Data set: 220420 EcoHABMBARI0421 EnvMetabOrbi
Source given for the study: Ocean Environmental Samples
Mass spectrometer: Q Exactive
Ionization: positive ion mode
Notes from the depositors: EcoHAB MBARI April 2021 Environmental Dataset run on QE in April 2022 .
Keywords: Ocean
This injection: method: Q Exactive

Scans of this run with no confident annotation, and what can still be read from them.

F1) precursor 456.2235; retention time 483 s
{439.201, 38}, {421.184, 59}, {407.173, 100}, {389.160, 71} <C21H25O7+ (loss of CH9NO2)>, {379.178, 47}, {375.144, 51} <C20H23O7+ (loss of C2H11NO2)>, {361.165, 63} <C20H25O6+ (loss of C2H9NO3)>, {347.149, 64} <C19H23O6+>, {343.155, 33} <C20H23O5+>, {329.139, 68} <C19H21O5+>, {315.123, 46}, {301.144, 50}, {287.128, 52}, {269.118, 42}, {259.133, 33} <C16H19O3+>, {241.123, 34} <C16H17O2+>, {227.108, 39}, {199.112, 33} <C14H15O+>
Result: Ion C22H34NO9+, likely [M+NH4]+ of C22H30O9; structure open. Estimated probability 0.97.

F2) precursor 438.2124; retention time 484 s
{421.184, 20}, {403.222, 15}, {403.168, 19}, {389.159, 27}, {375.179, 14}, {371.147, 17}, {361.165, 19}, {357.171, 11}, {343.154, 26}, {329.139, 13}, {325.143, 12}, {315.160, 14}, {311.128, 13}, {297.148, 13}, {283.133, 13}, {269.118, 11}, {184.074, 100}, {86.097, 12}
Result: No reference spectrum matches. Candidate ion formulas, none certain: C22H32NO8+ (61% of fragment height). Under C22H32NO8+: fragments: 361.165 C20H25O6+, 357.171 C21H25O5+, 343.154 C20H23O5+, 329.139 C19H21O5+, 325.143 C20H21O4+, 315.160 C19H23O4+, 311.128 C19H19O4+, 297.148 C19H21O3+.

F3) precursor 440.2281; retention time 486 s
{423.211, 44}, {423.162, 31}, {405.193, 64}, {391.179, 100}, {391.129, 41}, {373.165, 72} <C21H25O6+ (loss of CH9NO2)>, {363.182, 39}, {359.187, 31} <C21H27O5+ (loss of CH7NO3)>, {359.149, 35} <C20H23O6+ (loss of C2H11NO2)>, {355.154, 33} <C21H23O5+ (loss of CH11NO3)>, {345.170, 70} <C20H25O5+ (loss of C2H9NO3)>, {341.139, 30} <C20H21O5+ (loss of C2H13NO3)>, {331.154, 45} <C19H23O5+>, {331.118, 34}, {327.160, 53} <C20H23O4+>, {317.138, 30}, {313.144, 49} <C19H21O4+>, {285.149, 41}
Result: Ion C22H34NO8+, likely [M+NH4]+ of C22H30O8; structure open. Estimated probability 0.97.

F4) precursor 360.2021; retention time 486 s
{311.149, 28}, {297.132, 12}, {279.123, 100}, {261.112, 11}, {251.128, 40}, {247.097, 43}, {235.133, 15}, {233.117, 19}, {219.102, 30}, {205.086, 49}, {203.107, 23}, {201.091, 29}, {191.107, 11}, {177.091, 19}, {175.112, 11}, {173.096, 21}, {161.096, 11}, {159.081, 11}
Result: Probably not a sample metabolite as such: calcium adduct ion, CaC12H33N4O4Na+. Estimated probability 0.62.

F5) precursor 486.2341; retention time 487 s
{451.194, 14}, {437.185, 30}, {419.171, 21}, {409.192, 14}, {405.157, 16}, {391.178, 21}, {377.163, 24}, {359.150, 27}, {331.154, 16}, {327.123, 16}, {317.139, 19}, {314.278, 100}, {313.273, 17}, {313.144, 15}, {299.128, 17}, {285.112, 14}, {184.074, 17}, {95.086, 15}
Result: Ion formula C23H36NO10+; adduct and structure open. This scan alone may not settle the call.

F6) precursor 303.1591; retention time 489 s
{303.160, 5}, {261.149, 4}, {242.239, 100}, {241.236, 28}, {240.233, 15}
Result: Ion formula C18H23O4+; adduct and structure open. This scan alone may not settle the call. Much of the strong signal is not assigned to this ion.

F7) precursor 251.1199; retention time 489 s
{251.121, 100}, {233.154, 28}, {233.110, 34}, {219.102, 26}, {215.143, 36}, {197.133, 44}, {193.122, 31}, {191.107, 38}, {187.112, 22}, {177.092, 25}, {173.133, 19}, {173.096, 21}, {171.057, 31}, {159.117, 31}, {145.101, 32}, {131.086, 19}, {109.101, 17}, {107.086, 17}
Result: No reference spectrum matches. Formula: undetermined. Mass differences fit H2O to 233.110, HCl to 215.143. Low-mass fragments fit 173.133 C13H17+, 159.117 C12H15+, 145.101 C11H13+, 131.086 C10H11+, 109.101 C8H13+, 107.086 C8H11+.

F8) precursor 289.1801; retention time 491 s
{289.180, 72} <C18H25O3+ precursor>, {271.170, 54} <C18H23O2+ (loss of H2O)>, {271.134, 14}, {257.057, 34}, {232.061, 39}, {229.123, 23} <C15H17O2+ (loss of C3H8O)>, {215.107, 22} <C14H15O2+ (loss of C4H10O)>, {204.066, 100}, {187.112, 21} <C13H15O+>, {173.096, 14} <C12H13O+>, {151.076, 32} <C9H11O2+>, {147.081, 14} <C10H11O+>, {145.101, 15} <C11H13+>, {135.080, 12} <C9H11O+>, {133.101, 17} <C10H13+>, {119.086, 13} <C9H11+>, {107.086, 11} <C8H11+>, {85.029, 13} <C4H5O2+>
Result: Ion formula C18H25O3+; adduct and structure open. Estimated probability 1.00.
